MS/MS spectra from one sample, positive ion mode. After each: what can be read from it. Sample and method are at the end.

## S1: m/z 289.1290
81.0710 2
86.0977 4
95.0614 2
111.0454 4
123.0442 14 C7H7O2+
127.0402 5
127.0767 2
135.0439 9 C8H7O2+
139.0388 20 C7H7O3+
147.0452 1
151.0406 3
163.0408 3
165.0559 1
171.1039 4
176.1186 7 C10H14N3+
189.0091 2
201.1262 3
207.0190 2
207.0667 2
212.0709 11 C13H10NO2+
230.0601 3
230.0810 58 C13H12NO3+
231.0843 11
257.1143 4
267.8860 2
271.1185 12 C14H15N4O2+
273.0984 4 C13H13N4O3+
289.1289 100 C14H17N4O3+ (precursor)
Best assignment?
Likely formula C14H16N4O3 ([M+H]+, ion C14H17N4O3+). RT 0.7 min.

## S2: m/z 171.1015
79.0547 15 C6H7+
81.0705 36 C6H9+
83.0497 24 C5H7O+
83.0861 30 C6H11+
89.0715 61
93.0703 22 C7H9+
95.0496 51 C6H7O+
95.0861 13 C7H11+
97.0652 30 C6H9O+
99.0445 17 C5H7O2+
99.0809 25 C6H11O+
107.0861 15 C8H11+
107.9506 14
109.0651 36 C7H9O+
111.0444 48 C6H7O2+
111.0807 65 C7H11O+
113.0600 16 C6H9O2+
113.9640 14
125.0599 46 C7H9O2+
125.9612 24
127.0755 26 C7H11O2+
130.9664 33
137.0598 17 C8H9O2+
139.0391 34
148.9770 100
149.9404 27
153.0547 15
153.0910 56 C9H13O2+
What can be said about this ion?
Likely formula C9H14O3 ([M+H]+, ion C9H15O3+). RT 0.7 min.

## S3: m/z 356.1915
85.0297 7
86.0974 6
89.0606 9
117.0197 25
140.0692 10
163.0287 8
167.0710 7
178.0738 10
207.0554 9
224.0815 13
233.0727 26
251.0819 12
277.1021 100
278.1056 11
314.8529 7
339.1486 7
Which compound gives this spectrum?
Tentative composition C14H30NO9+. This scan alone may not settle the call. Some main peaks are unassigned, so the spectrum may be mixed. RT 0.7 min.

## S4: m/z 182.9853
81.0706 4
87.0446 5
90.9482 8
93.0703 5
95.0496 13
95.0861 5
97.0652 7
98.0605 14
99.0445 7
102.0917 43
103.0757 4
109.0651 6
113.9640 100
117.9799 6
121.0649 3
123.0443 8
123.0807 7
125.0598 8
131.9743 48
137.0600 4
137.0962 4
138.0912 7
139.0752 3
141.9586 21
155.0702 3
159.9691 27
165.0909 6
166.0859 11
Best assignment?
Likely iron adduct ion: FeC5H7N2O2+. RT 0.7 min.

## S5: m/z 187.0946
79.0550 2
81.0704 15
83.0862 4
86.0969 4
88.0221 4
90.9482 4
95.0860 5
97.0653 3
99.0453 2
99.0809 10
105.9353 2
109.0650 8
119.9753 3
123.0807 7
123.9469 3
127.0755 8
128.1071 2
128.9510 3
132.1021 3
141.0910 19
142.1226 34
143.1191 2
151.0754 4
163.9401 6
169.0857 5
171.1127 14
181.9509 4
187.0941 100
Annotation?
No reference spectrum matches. No formula scored well. Fragments with one fitting formula: 141.0910 C8H13O2+. RT 0.7 min.

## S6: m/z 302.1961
81.0704 6 C6H9+
84.0813 3
95.0859 1
102.0917 100 C5H12NO+
103.0949 6
123.0442 3
123.1170 25 C9H15+
124.1202 3
128.1071 3
139.0388 1
147.0440 1
151.0389 6 C8H7O3+
165.0550 1
184.1696 2
302.1958 67 C15H28NO5+ (precursor)
What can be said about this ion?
[M+H]+ of C15H27NO5; best candidate, uncertain: CC1(C)CC(OC(=O)CCC(=O)O)CC(C)(C)N1CCO. RT 0.7 min.
Ranked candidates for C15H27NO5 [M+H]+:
- CC1(C)CC(OC(=O)CCC(=O)O)CC(C)(C)N1CCO (0.66)
- CC1(C)CC(O)CC(C)(C)N1CCOC(=O)CCC(=O)O (0.05)
- CCON1C(C)(C)CC(OC(=O)CCC(=O)O)CC1(C)C (0.04)
- CC(O)N1C(C)(C)CC(OC(=O)CCC(=O)O)CC1(C)C (0.03)
- other (0.22)

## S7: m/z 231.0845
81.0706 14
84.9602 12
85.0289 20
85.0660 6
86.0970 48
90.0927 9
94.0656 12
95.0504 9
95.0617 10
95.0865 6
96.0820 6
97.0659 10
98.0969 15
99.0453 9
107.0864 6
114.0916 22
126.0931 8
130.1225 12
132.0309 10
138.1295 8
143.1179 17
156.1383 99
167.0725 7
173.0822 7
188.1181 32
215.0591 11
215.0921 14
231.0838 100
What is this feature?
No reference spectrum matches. No formula scored well. Fragments with one fitting formula: 94.0656 C6H8N+, 81.0706 C6H9+. RT 0.8 min.

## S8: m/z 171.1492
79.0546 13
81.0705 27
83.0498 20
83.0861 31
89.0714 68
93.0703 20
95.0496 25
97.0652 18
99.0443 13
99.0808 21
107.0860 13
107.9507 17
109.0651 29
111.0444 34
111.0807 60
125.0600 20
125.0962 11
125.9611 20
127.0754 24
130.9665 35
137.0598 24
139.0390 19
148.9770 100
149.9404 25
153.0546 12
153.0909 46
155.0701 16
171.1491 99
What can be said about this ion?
Tentative composition C9H19N2O+. Some main peaks are unassigned, so the spectrum may be mixed. RT 0.8 min.

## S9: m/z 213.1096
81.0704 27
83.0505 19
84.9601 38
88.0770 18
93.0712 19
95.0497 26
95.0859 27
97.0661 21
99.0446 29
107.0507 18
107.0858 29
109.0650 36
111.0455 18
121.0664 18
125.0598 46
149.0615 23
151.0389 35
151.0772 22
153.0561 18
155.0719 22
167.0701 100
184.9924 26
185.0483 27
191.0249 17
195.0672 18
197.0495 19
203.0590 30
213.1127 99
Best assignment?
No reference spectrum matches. No formula scored well. RT 0.8 min.

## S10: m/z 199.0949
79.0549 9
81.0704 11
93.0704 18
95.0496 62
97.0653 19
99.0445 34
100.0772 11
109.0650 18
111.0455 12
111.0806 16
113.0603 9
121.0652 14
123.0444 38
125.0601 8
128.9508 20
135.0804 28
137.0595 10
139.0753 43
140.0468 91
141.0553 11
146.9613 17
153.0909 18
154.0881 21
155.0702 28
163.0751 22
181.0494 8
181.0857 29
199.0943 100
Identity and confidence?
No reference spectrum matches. No formula scored well. Neutral losses: H2O to 181.0857, 2 H2O to 163.0751. Fragments with one fitting formula: 155.0702 C8H11O3+, 141.0553 C7H9O3+, 135.0804 C9H11O+, 125.0601 C7H9O2+, 123.0444 C7H7O2+, 121.0652 C8H9O+, 111.0806 C7H11O+, 109.0650 C7H9O+. RT 0.8 min.

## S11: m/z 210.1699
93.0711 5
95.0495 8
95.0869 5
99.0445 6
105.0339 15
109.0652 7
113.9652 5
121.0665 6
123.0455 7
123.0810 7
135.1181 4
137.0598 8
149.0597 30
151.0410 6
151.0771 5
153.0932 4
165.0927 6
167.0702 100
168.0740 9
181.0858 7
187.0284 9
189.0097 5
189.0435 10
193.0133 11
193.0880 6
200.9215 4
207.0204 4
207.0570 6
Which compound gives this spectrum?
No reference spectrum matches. No formula scored well. RT 0.9 min.

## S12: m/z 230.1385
81.0710 21
83.0864 11 C6H11+
84.0450 45 C4H6NO+
84.9610 18
85.0292 13 C4H5O2+
86.0970 100 C5H12N+
90.0918 49 C4H12NO+
95.0505 18
95.0866 16
97.0652 42 C6H9O+
98.0978 19
99.0454 21
111.0819 22
114.0927 10
116.0708 37 C5H10NO2+
118.0865 35 C5H12NO2+
123.0820 18
130.1229 69 C7H16NO+
137.0609 15
143.1199 18
156.1403 43
167.0702 85 C9H11O3+
168.0742 39
183.1130 57
184.1179 18
192.9132 18
203.0255 26
230.1409 13 C11H20NO4+ (precursor)
What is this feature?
Tentative composition C11H20NO4+. RT 0.9 min.

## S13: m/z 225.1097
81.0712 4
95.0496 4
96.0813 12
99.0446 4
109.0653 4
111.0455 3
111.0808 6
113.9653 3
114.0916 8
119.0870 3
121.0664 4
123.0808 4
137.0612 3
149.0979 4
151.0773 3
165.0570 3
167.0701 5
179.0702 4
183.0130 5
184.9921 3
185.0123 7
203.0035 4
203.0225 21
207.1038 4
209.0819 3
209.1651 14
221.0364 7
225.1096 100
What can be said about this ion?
Tentative composition C10H18NaO4+. RT 0.9 min.

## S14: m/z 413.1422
140.0694 1
181.0510 3
185.0438 2 C8H9O5+
189.0546 3 C11H9O3+
236.8756 1
250.0813 11 C11H15NaO5+•
251.0889 14 C11H16NaO5+
252.0952 2
282.1468 2 C15H22O5+•
297.0934 2
311.9965 2
356.8239 1
413.1414 100 C17H26NaO10+ (precursor)
Identity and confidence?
[M+Na]+ of C17H26O10; a weak lead is COc1cc(CC(O)CO)cc(OC)c1OC1OC(CO)C(O)C(O)C1O or something close to it. RT 0.9 min.
Ranked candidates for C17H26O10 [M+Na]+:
- COc1cc(CC(O)CO)cc(OC)c1OC1OC(CO)C(O)C(O)C1O (0.59)
- other (0.41)

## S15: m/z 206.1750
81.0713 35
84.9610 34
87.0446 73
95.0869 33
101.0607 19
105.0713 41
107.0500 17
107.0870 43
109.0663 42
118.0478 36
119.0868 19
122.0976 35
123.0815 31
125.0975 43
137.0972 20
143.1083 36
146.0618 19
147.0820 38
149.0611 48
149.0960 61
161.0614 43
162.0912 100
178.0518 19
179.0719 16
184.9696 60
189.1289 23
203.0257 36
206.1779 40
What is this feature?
Likely formula C10H20O3 ([M+NH4]+, ion C10H24NO3+). Some main peaks are unassigned, so the spectrum may be mixed. RT 0.9 min.

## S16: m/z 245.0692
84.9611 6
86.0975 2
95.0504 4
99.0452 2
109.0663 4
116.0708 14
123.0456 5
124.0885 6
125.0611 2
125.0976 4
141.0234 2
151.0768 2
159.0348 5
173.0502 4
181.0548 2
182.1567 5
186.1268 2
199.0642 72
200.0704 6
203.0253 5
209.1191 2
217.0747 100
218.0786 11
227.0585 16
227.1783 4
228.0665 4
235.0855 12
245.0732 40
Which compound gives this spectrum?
Likely metal adduct ion. RT 0.9 min.

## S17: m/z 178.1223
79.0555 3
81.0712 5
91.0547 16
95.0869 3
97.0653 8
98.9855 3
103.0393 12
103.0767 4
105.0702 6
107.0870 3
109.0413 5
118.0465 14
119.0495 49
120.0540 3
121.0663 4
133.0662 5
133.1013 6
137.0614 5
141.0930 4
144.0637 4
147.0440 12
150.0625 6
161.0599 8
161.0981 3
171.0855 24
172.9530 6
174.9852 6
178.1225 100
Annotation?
Tentative composition C11H16NO+. RT 0.9 min.

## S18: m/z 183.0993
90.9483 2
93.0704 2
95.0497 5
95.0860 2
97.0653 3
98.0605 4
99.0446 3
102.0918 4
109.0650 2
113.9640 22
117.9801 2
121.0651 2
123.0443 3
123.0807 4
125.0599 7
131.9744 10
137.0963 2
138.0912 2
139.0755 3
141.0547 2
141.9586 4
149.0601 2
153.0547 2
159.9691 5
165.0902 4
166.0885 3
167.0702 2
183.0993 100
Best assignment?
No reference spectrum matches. No formula scored well. Fragments with one fitting formula: 138.0912 C8H12NO+, 125.0599 C7H9O2+, 123.0443 C7H7O2+, 109.0650 C7H9O+, 102.0918 C5H12NO+. RT 0.9 min.

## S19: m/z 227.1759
84.0450 18 C4H6NO+
86.0969 4 C5H12N+
95.0506 3
95.0869 3
96.0813 18 C6H10N+
99.0453 3
107.0870 3
109.0650 4 C7H9O+
109.1027 3
113.1086 3
113.9651 3
114.0916 13 C6H12NO+
116.0708 9 C5H10NO2+
118.0865 19 C5H12NO2+
121.0647 4 C8H9O+
149.0618 3
151.0758 4
165.0912 4
167.0703 51
169.0883 4
183.0157 3
183.1131 29 C9H15N2O2+
187.0056 7
200.9213 3
205.0192 3
209.0835 3
209.1651 21 C12H21N2O+
227.1754 100 C12H23N2O2+ (precursor)
Best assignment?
The ion is C12H23N2O2+. RT 0.9 min.

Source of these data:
Source given for the study: environmental samples
MS platform: Q Exactive
Study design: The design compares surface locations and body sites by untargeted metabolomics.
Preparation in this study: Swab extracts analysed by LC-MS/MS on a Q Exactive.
Sample metadata: material: car surface swab; area: Driver
Data set: MS Human habitat Group 3
MassIVE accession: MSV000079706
